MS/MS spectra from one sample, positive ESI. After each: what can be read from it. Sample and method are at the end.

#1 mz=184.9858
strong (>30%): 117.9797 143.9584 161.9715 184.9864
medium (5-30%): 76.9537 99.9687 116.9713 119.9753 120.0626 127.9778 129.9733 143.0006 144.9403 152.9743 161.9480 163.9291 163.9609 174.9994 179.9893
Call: Likely inorganic or metal-containing ion. Retention time: 10.5 min.

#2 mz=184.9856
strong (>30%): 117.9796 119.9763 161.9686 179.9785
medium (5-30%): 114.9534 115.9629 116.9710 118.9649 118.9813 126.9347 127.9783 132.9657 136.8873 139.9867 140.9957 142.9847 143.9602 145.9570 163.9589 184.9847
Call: Likely inorganic or metal-containing ion. Retention time: 11.1 min.

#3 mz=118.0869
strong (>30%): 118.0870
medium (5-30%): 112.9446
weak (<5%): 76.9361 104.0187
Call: Ion formula probably C5H12NO2+. Retention time: 10.2 min.

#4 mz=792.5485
strong (>30%): 184.0748 649.5242 [C43H69O4+] 790.5401
medium (5-30%): 131.0839 185.0782 186.0782 650.5234 [C39H73NO4P+] 651.5200 788.5953 792.5502 [precursor]
weak (<5%): 308.2966 [C20H38NO+] 725.5779 789.6116
Call: Ion formula probably C45H79NO8P+. Retention time: 11.0 min.

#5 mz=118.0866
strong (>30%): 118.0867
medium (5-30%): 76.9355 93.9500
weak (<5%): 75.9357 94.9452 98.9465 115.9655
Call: Ion formula probably C5H12NO2+. Retention time: 9.7 min.

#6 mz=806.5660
strong (>30%): 184.0735 [C5H15NO4P+]
medium (5-30%): 87.0452 [C4H7O2+] 146.9824 283.9981 804.5492 806.5620 [precursor]
weak (<5%): 125.0013 185.0728
Call: C46H81NO8P+; most likely C46H80NO8P as [M+H]+. No structure assigned. Retention time: 11.0 min.

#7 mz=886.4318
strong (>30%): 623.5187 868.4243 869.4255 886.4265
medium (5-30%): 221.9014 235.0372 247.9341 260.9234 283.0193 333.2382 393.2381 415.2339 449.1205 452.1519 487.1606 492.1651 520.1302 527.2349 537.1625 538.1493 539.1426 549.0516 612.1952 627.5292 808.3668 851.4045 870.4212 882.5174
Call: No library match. No confident formula. Mass differences fit H2O to 868.4243. Retention time: 10.9 min.

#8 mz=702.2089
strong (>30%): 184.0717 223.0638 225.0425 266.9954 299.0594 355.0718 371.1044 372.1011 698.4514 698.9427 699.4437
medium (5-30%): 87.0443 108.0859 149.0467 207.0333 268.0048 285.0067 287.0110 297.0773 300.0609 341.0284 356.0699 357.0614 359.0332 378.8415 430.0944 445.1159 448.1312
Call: Likely siloxane background ion. A better scan would help confirm this. Retention time: 10.0 min.

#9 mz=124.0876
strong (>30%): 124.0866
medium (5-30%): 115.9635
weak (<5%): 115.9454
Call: Ion formula probably C6H10N3+. Retention time: 10.2 min.

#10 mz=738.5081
strong (>30%): 184.0731 [C5H15NO4P+] 313.2718 [C19H37O3+] 597.4875 [C39H65O4+] 598.4926 735.4498 738.5026 [precursor]
medium (5-30%): 81.0699 [C6H9+] 87.0460 90.8885 93.0724 99.0789 108.0859 123.1112 157.1298 175.1319 [C9H19O3+] 225.0717 269.0460 [C15H9O5+] 276.1880 291.2218 306.9685 314.2219 314.2759 534.2863 598.5306 599.4995 603.5292 735.4099 736.4608
Call: Ion formula probably C41H73NO8P+. Retention time: 10.3 min.

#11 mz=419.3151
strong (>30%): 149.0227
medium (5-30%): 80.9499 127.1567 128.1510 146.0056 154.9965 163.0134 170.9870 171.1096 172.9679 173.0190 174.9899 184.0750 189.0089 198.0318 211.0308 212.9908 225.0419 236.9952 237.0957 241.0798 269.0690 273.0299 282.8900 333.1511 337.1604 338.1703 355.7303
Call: Ion formula probably C26H43O4+. Some main peaks are unassigned, so the spectrum may be mixed. Retention time: 10.3 min.

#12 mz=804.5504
strong (>30%): 184.0737 [C5H15NO4P+]
medium (5-30%): 87.0452 [C4H7O2+] 124.9999 [C2H6O4P+] 203.1286 [C10H19O4+] 229.1394 258.1627 266.9983 283.9956 [C10H7NO7P+] 316.2153 804.5543 [precursor]
weak (<5%): 185.0790 287.1803 [C22H23+] 785.4880
Call: Likely the lipid PC 38:7 (C46H78NO8P, [M+H]+). Retention time: 10.8 min.

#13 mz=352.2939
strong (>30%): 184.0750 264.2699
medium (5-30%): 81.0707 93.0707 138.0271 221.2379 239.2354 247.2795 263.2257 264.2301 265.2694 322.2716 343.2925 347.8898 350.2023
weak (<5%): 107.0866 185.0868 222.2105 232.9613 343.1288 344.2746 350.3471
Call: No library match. No confident formula. Fragments with one fitting formula: 93.0707 C7H9+, 81.0707 C6H9+. Retention time: 10.8 min.

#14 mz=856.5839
strong (>30%): 856.5844 [precursor]
medium (5-30%): 86.0978 146.9822 [C2H5NaO4P+] 184.0758 [C12H10NO+] 599.4981 600.4963 651.5352 673.5104 674.5122 675.5196 797.5121 [C45H75NaO8P+ (loss of C3H9N)] 798.5034 [C44H74NNaO8P+ (loss of C4H10)] 852.5441
weak (<5%): 131.0846 [C10H11+] 181.0544 215.1803 [C16H23+] 239.1802 [C18H23+] 313.2756 [C19H37O3+] 402.2750 455.8192 513.2418 542.8423 624.5063 669.4802 725.5608 797.2181 801.5248 853.5622
Call: Tentatively the lipid PC 40:6 (C48H84NO8P, [M+Na]+). Retention time: 10.9 min.

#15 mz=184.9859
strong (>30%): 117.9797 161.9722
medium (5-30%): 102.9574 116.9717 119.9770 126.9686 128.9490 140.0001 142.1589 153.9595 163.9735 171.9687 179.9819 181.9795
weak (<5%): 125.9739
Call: Likely inorganic or metal-containing ion. Retention time: 10.0 min.

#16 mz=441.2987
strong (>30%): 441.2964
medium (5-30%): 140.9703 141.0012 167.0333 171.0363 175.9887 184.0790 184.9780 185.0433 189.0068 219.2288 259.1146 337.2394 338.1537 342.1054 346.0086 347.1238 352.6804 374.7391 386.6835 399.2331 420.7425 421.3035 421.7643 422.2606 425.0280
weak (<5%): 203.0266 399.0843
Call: Composition C26H42NaO4+; not identified further. Another ion of the same compound would help confirm this. Retention time: 10.0 min.

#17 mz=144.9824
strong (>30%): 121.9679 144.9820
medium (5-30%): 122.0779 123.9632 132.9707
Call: Likely inorganic or metal-containing ion. A better scan would help confirm this. Retention time: 10.5 min.

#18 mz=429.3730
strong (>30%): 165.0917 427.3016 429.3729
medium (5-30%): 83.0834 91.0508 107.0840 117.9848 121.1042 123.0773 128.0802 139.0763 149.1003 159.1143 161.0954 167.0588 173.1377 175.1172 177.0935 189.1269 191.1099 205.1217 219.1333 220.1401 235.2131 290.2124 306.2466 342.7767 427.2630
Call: Composition C29H49O2+; not identified further. Retention time: 11.0 min.

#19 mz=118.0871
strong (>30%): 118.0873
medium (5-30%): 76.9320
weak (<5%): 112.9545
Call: Ion formula probably C5H12NO2+. Retention time: 10.8 min.

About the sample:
Species: Mus musculus
Mass spectrometer: Bruker impact HD (Q-TOF)
Study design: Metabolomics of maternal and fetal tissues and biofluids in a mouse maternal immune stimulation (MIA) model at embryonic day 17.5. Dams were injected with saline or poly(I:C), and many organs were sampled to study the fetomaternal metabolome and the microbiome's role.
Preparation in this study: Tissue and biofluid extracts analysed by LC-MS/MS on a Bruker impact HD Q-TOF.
Run details: treatment: poly(I:C) (maternal immune stimulation); time: embryonic day 17.5; material: serum
Data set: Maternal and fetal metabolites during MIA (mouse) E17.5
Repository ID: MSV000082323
